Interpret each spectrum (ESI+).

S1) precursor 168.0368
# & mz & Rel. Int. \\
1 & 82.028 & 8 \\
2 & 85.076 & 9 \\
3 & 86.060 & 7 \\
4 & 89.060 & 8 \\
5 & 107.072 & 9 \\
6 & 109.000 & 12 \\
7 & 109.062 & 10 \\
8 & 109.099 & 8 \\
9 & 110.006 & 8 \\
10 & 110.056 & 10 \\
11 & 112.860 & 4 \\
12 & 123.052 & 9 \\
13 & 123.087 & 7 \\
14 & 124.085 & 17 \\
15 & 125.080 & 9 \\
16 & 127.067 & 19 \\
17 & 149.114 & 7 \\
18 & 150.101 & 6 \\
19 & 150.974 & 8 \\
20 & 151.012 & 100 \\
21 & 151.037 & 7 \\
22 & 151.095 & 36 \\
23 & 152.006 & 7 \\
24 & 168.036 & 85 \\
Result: Not annotated. RT = 671 s

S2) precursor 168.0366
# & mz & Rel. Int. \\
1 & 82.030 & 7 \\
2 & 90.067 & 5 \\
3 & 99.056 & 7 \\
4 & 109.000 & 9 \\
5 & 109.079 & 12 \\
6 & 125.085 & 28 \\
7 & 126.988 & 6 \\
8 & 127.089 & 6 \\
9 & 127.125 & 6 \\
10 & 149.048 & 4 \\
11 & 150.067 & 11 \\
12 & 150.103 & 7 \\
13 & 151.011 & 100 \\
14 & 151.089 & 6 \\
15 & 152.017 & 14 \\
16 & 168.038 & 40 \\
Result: Losses from the precursor: NH3 to 151.011. Ranked ion formulas (unconfirmed): C4H7N3NaO3+ (42% of fragment height). RT = 672 s

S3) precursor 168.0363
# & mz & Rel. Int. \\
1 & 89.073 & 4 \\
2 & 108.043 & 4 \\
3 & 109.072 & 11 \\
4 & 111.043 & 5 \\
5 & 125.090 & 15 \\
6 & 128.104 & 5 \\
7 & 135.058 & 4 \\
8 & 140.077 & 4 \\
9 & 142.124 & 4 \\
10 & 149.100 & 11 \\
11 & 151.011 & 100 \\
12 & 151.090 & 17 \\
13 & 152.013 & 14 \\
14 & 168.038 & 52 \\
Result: Losses from the precursor: NH3 to 151.011. Ranked ion formulas (unconfirmed): C4H7N3NaO3+ (31% of fragment height). RT = 672 s

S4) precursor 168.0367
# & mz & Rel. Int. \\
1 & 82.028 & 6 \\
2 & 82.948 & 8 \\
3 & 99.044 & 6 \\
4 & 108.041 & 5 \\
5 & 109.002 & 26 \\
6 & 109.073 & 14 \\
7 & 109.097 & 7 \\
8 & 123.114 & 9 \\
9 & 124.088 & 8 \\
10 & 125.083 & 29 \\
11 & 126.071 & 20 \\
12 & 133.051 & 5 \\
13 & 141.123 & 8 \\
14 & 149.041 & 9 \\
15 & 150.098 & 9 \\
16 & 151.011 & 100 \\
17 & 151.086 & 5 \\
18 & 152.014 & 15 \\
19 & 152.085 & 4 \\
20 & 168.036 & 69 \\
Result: Losses from the precursor: NH3 to 151.011. Ranked ion formulas (unconfirmed): C4H7N3NaO3+ (34% of fragment height). RT = 673 s

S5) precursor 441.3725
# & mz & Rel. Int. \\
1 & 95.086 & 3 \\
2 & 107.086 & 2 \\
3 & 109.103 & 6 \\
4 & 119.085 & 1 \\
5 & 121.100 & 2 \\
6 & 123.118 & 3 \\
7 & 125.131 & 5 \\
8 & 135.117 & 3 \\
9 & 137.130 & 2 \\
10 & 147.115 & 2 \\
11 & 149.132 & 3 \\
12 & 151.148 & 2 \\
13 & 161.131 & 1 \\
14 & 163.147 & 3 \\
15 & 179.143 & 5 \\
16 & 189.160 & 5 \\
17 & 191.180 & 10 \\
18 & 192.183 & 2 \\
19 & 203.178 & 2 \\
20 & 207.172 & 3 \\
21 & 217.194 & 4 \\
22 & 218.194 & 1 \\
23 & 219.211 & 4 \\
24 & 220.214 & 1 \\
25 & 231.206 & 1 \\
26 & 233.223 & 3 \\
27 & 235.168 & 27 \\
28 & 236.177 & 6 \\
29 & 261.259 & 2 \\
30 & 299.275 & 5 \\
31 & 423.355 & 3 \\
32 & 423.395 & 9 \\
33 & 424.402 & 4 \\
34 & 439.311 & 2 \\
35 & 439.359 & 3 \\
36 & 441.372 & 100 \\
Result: Ion C30H49O2+, likely [M+H]+ of C30H48O2; structure open. RT = 675 s.
Possible structures for C30H48O2 [M+H]+ (probability): 0.20 Roburic acid, C=C(C)C1CCC2(C)C(CC=C3C4C(C)C(C)CCC4(C)CCC32C)C1(C)CCC(=O)O; 0.05 CC1CCC2(C)CCC3(C)C(=CCC4C5(C)CCC(=O)OC(C)(C)C5CCC43C)C2C1C; 0.75 none of these
Assigned peaks: 441.372 C30H49O2+ (precursor); 299.275 C22H35+; 261.259 C19H33+; 235.168 C15H23O2+; 219.211 C16H27+; 217.194 C16H25+; 207.172 C14H23O+; 203.178 C15H23+; 191.180 C14H23+; 179.143 C12H19O+; 163.147 C12H19+; 161.131 C12H17+; 151.148 C11H19+; 149.132 C11H17+; 147.115 C11H15+; 137.130 C10H17+; 135.117 C10H15+; 125.131 C9H17+; 123.118 C9H15+; 121.100 C9H13+; 119.085 C9H11+; 109.103 C8H13+; 107.086 C8H11+; 95.086 C7H11+

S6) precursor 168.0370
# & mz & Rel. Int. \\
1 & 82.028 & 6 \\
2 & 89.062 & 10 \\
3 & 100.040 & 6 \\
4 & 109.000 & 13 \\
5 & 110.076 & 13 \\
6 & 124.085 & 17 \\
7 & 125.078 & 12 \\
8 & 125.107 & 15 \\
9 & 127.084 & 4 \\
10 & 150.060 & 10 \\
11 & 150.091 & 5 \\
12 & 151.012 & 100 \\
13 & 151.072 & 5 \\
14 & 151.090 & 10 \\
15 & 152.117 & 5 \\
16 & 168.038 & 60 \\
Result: By mass alone: 100.040 C4H6NO2+. Ranked ion formulas (unconfirmed): C4H7N3NaO3+ (33% of fragment height). RT = 675 s

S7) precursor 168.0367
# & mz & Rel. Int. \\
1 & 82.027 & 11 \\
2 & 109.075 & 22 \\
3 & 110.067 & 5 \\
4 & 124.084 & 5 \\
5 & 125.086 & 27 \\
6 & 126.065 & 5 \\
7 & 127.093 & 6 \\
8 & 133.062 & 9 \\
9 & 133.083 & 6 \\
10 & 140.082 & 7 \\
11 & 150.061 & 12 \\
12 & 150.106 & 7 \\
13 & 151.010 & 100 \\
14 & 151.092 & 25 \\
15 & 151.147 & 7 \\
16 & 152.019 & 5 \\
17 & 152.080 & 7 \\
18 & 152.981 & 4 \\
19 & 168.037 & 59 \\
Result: Ion formula probably C4H7N3NaO3+. RT = 676 s.
Possible structures for C4H7N3O3 [M+Na]+ (probability): 0.50 N-(carbamoylcarbamoyl)acetamide, CC(=O)NC(=O)NC(N)=O; 0.50 none of these
Assigned peaks: 168.037 C4H7N3NaO3+ (precursor); 151.010 C4H4N2NaO3+ (NH3 lost)

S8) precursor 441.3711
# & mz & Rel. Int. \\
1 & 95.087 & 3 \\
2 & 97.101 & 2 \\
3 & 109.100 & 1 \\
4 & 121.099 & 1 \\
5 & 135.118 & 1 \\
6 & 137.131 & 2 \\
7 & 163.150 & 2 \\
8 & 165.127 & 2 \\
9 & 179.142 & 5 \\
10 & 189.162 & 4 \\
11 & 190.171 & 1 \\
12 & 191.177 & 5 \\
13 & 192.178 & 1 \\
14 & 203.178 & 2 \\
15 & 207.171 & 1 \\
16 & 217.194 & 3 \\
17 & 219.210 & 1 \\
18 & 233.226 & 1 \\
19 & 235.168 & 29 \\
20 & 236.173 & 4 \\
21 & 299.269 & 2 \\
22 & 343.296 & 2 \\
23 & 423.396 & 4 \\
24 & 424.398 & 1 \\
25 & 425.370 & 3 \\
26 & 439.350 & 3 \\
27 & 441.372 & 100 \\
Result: Ion formula probably C30H49O2+. RT = 676 s.
Possible structures for C30H48O2 [M+H]+ (probability): 0.15 Roburic acid, C=C(C)C1CCC2(C)C(CC=C3C4C(C)C(C)CCC4(C)CCC32C)C1(C)CCC(=O)O; 0.08 Sebiferic acid, C=C(C)C1CCC2(C)C1CCC1(C)C2CCC2C(C)(CCC(=O)O)C(C(=C)C)CCC21C; 0.05 C=C(C)C1CCC2(C)CCC3(C)C(CCC4C5(C)CC(O)C(=O)C(C)(C)C5CCC43C)C12; 0.72 none of these
Assigned peaks: 441.372 C30H49O2+ (precursor); 343.296 C24H39O+ (C6H10O lost); 299.269 C22H35+; 235.168 C15H23O2+; 233.226 C17H29+; 219.210 C16H27+; 217.194 C16H25+; 203.178 C15H23+; 189.162 C14H21+; 179.142 C12H19O+; 165.127 C11H17O+; 137.131 C10H17+; 135.118 C10H15+; 121.099 C9H13+; 109.100 C8H13+; 97.101 C7H13+; 95.087 C7H11+

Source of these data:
Source given for the study: eudicotyledons
Mass spectrometer: Maxis II q-TOF
Preparation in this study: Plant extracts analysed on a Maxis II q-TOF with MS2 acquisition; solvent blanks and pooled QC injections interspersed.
Material: main branch
Project: Various plant parts
Tags: Euphorbia, LC-MS
